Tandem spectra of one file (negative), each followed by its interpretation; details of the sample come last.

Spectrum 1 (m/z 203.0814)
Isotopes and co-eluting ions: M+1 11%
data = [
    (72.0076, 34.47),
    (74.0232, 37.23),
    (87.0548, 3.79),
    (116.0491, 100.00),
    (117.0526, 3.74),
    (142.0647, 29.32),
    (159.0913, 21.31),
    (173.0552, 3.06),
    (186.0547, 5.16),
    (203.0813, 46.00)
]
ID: Ion formula probably C11H11N2O2-. The call may need more than this one scan. Eluted at 5.1 min. Energy setting: 35.

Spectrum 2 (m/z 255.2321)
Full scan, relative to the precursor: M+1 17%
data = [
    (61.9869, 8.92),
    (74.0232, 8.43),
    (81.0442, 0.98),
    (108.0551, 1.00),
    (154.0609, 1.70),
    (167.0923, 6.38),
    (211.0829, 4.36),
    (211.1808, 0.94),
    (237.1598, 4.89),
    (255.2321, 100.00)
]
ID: Ion formula probably C16H31O2-. Eluted at 5.3 min. Energy setting: 35.

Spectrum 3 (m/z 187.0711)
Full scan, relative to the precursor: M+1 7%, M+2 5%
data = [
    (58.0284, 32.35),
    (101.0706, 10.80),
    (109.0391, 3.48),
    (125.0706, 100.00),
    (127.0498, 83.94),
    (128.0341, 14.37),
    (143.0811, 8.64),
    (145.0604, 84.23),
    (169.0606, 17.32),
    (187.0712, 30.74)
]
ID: The ion is C7H11N2O4-. Eluted at 5.3 min. Energy setting: 35.

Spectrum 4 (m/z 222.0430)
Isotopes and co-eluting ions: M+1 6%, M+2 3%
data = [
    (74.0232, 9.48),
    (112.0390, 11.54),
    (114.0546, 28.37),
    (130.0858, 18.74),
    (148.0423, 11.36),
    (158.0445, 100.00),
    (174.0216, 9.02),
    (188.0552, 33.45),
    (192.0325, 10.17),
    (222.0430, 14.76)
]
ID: Neutral losses: CH2O to 192.0325, H2S to 188.0552, C2H2O3 to 148.0423. Tentative formulas, best first: C7H12NO5S- (47% of fragment height). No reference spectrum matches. Eluted at 4.7 min. Energy setting: 35.

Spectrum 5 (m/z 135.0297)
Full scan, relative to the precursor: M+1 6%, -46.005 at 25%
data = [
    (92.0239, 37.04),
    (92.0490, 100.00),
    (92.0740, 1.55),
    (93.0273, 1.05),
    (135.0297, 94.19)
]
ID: Ion formula probably C4H7O5-. Some main peaks are unassigned, so the spectrum may be mixed. Eluted at 5.2 min. Energy setting: 35.

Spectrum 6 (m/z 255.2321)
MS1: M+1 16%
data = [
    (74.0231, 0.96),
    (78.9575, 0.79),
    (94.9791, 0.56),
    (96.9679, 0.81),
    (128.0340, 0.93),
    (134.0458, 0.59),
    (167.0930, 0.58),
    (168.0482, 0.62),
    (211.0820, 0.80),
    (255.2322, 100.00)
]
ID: Ion formula probably C16H31O2-. Eluted at 4.8 min. Energy setting: 35.

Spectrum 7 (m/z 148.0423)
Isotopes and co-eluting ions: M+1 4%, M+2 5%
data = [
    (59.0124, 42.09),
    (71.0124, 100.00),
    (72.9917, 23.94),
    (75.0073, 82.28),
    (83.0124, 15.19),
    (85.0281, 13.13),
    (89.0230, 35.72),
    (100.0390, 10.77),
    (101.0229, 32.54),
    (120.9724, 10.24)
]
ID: Ion formula probably C5H10NO2S-. Some main peaks are unassigned, so the spectrum may be mixed. Eluted at 4.8 min. Energy setting: 35.

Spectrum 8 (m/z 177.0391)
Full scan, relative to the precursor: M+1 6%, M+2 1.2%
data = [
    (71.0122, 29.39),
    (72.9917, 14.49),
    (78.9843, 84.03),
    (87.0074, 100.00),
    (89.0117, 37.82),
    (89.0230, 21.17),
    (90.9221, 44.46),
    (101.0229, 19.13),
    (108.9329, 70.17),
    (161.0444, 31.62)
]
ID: Ion formula probably C6H9O6-. The call may need more than this one scan. Some main peaks are unassigned, so the spectrum may be mixed. Eluted at 5.4 min. Energy setting: 35.

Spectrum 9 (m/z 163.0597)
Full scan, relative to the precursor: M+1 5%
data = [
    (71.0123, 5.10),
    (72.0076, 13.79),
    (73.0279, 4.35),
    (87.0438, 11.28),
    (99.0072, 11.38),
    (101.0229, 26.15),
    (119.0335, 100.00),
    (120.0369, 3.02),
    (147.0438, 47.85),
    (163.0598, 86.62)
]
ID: Ion formula probably C6H11O5-. The call may need more than this one scan. Eluted at 4.9 min. Energy setting: 35.

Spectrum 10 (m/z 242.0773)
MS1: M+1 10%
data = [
    (81.0443, 6.77),
    (109.0393, 23.72),
    (110.0233, 8.78),
    (110.0354, 7.17, "C4H4N3O-"),
    (110.0427, 32.03),
    (111.0185, 10.11),
    (137.0956, 5.01),
    (140.0337, 13.02),
    (153.0292, 100.00, "C6H5N2O3- (loss of C3H7NO2)"),
    (183.0397, 10.53, "C7H7N2O4- (loss of C2H5NO)")
]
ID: [M-H]- of C9H13N3O5; best candidate, uncertain: NCC1OC(c2c[nH]c(=O)[nH]c2=O)C(O)C1O. Confidence 0.58. Eluted at 5.4 min. Energy setting: 35.
Possible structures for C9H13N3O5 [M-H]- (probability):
  NCC1OC(c2c[nH]c(=O)[nH]c2=O)C(O)C1O: 58%
  O=c1[nH]cc(C2NC(CO)C(O)C2O)c(=O)[nH]1: 8%
  CC(=O)NCC(O)C(O)c1cc(=O)[nH][nH]c1=O: 3%
  something else: 31%

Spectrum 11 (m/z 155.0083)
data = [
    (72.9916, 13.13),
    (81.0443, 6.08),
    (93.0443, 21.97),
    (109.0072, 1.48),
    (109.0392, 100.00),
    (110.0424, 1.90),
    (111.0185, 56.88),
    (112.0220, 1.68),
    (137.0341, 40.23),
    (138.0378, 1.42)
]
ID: Ion formula probably C5H3N2O4-. The call may need more than this one scan. Some main peaks are unassigned, so the spectrum may be mixed. The spectrum may be mixed. Eluted at 5.4 min. Energy setting: 35.

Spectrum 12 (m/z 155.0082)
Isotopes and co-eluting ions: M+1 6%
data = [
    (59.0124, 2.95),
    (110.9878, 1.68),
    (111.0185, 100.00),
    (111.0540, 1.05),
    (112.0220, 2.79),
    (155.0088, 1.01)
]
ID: Ion formula probably C5H3N2O4-. This scan alone may not settle the call. Eluted at 5.0 min. Energy setting: 35.

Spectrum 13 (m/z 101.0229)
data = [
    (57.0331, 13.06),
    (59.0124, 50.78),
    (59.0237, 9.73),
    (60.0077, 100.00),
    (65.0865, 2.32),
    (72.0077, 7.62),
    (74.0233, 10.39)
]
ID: Neutral losses: C2H2O to 59.0124. Formula: undetermined. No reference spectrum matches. The spectrum may be mixed. Eluted at 5.4 min. Energy setting: 35.

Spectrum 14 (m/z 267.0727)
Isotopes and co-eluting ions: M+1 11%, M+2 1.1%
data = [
    (73.0392, 1.61),
    (134.9847, 1.13),
    (135.0297, 100.00, "C4H7O5-"),
    (135.0514, 1.18),
    (135.0686, 1.27),
    (151.0247, 1.68),
    (180.0651, 1.26),
    (193.0972, 1.23),
    (237.0876, 1.15),
    (267.0727, 18.57, "precursor")
]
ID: Likely Inosine, O=c1nc[nH]c2c1ncn2C1OC(CO)C(O)C1O (C10H12N4O5, [M-H]-). Confidence 0.74. Eluted at 5.4 min. Energy setting: 35.
Possible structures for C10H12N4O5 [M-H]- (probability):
  Inosine, O=c1nc[nH]c2c1ncn2C1OC(CO)C(O)C1O: 74%
  Allopurinol riboside, OCC1OC(n2ncc3c(O)ncnc32)C(O)C1O: 6%
  something else: 20%

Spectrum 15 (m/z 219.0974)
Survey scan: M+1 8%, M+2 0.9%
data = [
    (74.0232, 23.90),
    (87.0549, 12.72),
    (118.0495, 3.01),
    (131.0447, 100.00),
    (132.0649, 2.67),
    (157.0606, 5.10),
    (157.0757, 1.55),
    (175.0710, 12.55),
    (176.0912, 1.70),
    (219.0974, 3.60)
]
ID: The ion is C8H15N2O5-. Another ion of the same compound would help confirm this. Eluted at 5.4 min. Energy setting: 35.

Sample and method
Sample origin: Saccharomyces cerevisiae
Instrument: Thermo Q Exactive Orbitrap
Preparation in this study: Cells washed with ammonium acetate, extracted in 80% methanol at -80C, dried and reconstituted in 50% acetonitrile; HILIC (ZIC-pHILIC, pH 9.7) on Vanquish UHPLC with Q Exactive, polarity switching, full scan 70-1000.
Material: yeast cells
Medium: yeast Synthetic Complete Medium
Genotype: wild type
Extract: 80% methanol
Data set: A pathogenic role for histone H3 copper reductase activity in a yeast model of Friedreich’s Ataxia
